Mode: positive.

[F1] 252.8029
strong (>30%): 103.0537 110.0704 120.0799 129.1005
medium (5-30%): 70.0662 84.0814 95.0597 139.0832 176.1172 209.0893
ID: Unassigned. Retention 191 s.

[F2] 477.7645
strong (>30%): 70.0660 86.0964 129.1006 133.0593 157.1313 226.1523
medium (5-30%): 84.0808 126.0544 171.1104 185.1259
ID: Small ions: 86.0964 C5H12N+, 84.0808 C5H10N+, 70.0660 C4H8N+. Retention 195 s.

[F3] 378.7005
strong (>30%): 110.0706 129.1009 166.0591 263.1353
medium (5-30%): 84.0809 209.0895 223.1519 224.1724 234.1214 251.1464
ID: Small ions: 84.0809 C5H10N+. Retention 189 s.

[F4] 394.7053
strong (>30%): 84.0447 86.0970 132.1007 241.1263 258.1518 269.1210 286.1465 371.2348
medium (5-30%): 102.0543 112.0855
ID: Small ions: 86.0970 C5H12N+, 84.0447 C4H6NO+. Retention 200 s.

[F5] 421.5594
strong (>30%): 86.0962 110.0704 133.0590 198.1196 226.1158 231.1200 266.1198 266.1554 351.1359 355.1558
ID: Small ions: 86.0962 C5H12N+. Retention 200 s.

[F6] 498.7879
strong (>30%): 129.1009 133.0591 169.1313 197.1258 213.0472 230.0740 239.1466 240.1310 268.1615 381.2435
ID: No confident match or formula. Retention 197 s.

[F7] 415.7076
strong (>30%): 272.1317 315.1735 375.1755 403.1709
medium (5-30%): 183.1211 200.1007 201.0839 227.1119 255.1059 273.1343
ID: Not annotated. Retention 192 s.

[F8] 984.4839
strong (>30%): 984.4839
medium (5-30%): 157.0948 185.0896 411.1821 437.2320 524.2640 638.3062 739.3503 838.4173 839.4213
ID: No annotation. Retention 199 s.

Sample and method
Source given for the study: food metagenome
Instrument: maXis
Method: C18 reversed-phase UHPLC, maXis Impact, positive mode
Extract: ethanol
Material: yogurt
Study: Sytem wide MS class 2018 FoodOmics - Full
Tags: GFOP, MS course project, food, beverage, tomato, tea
